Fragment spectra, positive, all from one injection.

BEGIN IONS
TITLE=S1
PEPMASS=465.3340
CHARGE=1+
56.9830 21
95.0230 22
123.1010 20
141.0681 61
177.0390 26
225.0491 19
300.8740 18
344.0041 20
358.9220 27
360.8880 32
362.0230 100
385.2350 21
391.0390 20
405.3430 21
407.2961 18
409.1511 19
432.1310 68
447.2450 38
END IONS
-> Tentative composition C26H50KO4+. This ion alone may not settle the call. Eluted at 852 s.

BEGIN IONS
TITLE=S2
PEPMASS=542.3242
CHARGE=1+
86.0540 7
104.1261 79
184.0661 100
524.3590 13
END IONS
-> Tentative composition C28H49NO7P+. A better scan would help confirm this. Eluted at 856 s.

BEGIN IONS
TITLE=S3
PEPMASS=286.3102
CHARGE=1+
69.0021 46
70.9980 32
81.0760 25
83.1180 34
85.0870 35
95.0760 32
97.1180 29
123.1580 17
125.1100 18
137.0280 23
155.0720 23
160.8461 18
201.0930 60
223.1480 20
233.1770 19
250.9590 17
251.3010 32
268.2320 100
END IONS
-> Tentative composition C18H40NO+. A better scan would help confirm this. Some main peaks are unassigned, so the spectrum may be mixed. Eluted at 852 s.

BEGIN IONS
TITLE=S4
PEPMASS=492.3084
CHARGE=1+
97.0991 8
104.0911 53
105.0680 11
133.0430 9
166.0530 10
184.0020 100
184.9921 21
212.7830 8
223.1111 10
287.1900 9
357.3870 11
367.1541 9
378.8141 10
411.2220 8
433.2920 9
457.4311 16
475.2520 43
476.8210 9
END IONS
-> Tentative composition C24H47NO7P+. A better scan would help confirm this. Eluted at 855 s.

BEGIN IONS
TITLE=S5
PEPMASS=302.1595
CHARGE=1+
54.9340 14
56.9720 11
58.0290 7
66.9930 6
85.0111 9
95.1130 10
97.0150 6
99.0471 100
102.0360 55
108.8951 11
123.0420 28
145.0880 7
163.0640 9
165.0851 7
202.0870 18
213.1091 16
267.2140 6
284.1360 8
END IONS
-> The ion is C14H24NO6+. A better scan would help confirm this. Some main peaks are unassigned, so the spectrum may be mixed. Eluted at 854 s.

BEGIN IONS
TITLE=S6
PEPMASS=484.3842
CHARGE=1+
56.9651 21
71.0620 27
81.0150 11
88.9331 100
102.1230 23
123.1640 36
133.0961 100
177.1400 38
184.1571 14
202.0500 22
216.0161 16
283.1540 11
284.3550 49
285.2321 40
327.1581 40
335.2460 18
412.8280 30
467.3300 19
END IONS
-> The ion is C24H54NO8+. A better scan would help confirm this. Some main peaks are unassigned, so the spectrum may be mixed. Eluted at 855 s.

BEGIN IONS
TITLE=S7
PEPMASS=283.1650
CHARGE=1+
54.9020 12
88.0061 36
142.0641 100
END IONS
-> Tentative composition C14H23N2O4+. A better scan would help confirm this. Eluted at 853 s.
Peak formulas, by exact mass: 142.0641: C10H8N+
Candidates for C7H11NO2 [2M+H]+, with the chance of each: 1-morpholin-4-ylprop-2-en-1-one, C=CC(=O)N1CCOCC1, p=24% | other, p=76%

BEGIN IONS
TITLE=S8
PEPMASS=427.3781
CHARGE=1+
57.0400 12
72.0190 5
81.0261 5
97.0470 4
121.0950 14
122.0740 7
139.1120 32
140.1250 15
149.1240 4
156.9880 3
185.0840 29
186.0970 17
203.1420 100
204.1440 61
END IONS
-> Tentative composition C26H51O4+. Some main peaks are unassigned, so the spectrum may be mixed. Eluted at 856 s.

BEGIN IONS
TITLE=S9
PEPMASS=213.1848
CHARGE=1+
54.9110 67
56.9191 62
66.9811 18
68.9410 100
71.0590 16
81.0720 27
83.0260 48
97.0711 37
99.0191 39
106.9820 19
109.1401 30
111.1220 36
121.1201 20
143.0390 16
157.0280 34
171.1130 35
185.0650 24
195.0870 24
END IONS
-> Tentative composition C13H25O2+. Some main peaks are unassigned, so the spectrum may be mixed. Eluted at 853 s.

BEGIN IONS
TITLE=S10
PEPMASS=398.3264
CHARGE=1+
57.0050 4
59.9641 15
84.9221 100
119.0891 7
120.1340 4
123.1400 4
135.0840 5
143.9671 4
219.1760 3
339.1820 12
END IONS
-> The ion is C23H44NO4+. A better scan would help confirm this. Some main peaks are unassigned, so the spectrum may be mixed. Eluted at 854 s.

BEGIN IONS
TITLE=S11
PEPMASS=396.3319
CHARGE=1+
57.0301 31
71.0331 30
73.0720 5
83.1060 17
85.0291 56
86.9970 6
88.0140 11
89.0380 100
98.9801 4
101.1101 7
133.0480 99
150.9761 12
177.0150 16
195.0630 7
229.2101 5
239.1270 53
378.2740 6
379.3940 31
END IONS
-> The ion is C20H46NO6+. A better scan would help confirm this. Eluted at 853 s.

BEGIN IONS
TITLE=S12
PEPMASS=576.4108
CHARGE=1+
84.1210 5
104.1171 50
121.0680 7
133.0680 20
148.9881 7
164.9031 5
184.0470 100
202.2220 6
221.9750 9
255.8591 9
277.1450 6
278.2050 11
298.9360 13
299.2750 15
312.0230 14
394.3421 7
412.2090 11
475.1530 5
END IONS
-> Tentative composition C30H58NO9+. A better scan would help confirm this. Some main peaks are unassigned, so the spectrum may be mixed. Eluted at 854 s.

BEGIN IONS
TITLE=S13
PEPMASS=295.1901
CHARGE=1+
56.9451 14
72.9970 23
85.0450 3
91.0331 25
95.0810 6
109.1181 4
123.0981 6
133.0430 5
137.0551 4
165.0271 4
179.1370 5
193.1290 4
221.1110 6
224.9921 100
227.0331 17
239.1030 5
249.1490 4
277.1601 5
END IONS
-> Reads as siloxane background ion. A better scan would help confirm this. Eluted at 855 s.

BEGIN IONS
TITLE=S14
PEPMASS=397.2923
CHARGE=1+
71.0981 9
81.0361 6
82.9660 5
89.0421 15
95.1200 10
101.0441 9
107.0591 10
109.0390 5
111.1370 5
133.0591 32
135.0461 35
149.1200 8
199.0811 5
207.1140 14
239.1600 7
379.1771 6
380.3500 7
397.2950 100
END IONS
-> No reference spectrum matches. Formula: undetermined. Eluted at 852 s.

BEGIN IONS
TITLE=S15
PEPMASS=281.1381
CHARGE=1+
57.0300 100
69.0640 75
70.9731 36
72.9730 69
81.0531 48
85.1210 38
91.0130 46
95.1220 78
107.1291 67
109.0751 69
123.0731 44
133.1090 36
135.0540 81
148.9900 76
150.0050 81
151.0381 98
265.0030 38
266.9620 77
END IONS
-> Tentative composition C15H21O5+. Some main peaks are unassigned, so the spectrum may be mixed. Eluted at 853 s.

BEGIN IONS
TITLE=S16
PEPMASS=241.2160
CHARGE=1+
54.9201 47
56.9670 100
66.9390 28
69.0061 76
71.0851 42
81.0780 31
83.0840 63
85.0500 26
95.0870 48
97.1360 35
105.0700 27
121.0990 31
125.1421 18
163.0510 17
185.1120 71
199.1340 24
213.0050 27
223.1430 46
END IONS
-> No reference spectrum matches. Formula: undetermined. Eluted at 853 s.

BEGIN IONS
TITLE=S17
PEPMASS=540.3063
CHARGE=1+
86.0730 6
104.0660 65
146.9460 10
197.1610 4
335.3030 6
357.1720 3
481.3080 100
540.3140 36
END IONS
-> The ion is C26H48NNaO7P+. A better scan would help confirm this. Eluted at 852 s.

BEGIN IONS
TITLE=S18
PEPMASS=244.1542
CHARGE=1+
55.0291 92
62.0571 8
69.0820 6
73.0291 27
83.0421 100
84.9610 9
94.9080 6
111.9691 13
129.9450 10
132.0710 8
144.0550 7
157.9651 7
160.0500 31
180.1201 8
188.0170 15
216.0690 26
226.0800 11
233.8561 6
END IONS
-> Tentative composition C12H22NO4+. Some main peaks are unassigned, so the spectrum may be mixed. Eluted at 853 s.

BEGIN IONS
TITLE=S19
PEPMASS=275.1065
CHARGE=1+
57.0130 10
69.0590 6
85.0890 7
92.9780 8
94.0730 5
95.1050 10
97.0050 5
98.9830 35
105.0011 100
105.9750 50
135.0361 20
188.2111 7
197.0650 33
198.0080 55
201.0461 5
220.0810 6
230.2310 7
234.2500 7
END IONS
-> The ion is C19H15O2+. A better scan would help confirm this. Some main peaks are unassigned, so the spectrum may be mixed. Eluted at 854 s.

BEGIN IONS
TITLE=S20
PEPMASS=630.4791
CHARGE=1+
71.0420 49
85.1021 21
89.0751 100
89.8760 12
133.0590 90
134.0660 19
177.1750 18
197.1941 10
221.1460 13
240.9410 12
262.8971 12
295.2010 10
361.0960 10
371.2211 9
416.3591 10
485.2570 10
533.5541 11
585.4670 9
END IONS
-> The ion is C31H68NO11+. A better scan would help confirm this. Some main peaks are unassigned, so the spectrum may be mixed. Eluted at 853 s.

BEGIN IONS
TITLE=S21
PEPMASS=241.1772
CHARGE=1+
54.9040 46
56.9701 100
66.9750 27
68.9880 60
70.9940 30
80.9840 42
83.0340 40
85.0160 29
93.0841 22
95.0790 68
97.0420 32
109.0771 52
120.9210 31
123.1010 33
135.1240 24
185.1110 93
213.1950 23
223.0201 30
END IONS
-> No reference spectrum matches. Formula: undetermined. Eluted at 854 s.

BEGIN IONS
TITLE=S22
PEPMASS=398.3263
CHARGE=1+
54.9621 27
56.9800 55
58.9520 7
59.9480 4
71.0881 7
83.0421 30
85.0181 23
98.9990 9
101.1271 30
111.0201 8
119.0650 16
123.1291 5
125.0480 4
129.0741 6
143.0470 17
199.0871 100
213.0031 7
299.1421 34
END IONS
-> The ion is C23H44NO4+. A better scan would help confirm this. Some main peaks are unassigned, so the spectrum may be mixed. Eluted at 855 s.

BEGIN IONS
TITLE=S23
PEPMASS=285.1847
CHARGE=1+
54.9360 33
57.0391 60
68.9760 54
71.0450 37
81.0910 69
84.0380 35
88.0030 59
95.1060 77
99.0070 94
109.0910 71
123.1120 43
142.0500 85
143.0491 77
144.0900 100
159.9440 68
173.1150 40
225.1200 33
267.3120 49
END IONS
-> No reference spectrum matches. Formula: undetermined. Eluted at 855 s.

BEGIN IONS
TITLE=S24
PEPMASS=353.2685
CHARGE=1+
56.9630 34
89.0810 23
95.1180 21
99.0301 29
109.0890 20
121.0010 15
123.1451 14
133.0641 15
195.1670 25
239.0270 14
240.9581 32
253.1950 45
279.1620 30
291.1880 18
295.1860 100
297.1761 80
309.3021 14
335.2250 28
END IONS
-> Tentative composition C21H37O4+. Eluted at 855 s.

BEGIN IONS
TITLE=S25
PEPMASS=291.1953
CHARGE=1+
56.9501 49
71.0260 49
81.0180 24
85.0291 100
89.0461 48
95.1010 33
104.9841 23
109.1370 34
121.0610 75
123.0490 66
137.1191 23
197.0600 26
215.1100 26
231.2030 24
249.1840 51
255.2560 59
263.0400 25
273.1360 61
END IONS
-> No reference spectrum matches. Formula: undetermined. Losses from the precursor: C2H2O to 249.1840. Eluted at 853 s.

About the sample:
Source: Homo sapiens
Acquired on: Orbitrap Eclipse
Method: MS/MS in quadrupole linear ion trap
Material: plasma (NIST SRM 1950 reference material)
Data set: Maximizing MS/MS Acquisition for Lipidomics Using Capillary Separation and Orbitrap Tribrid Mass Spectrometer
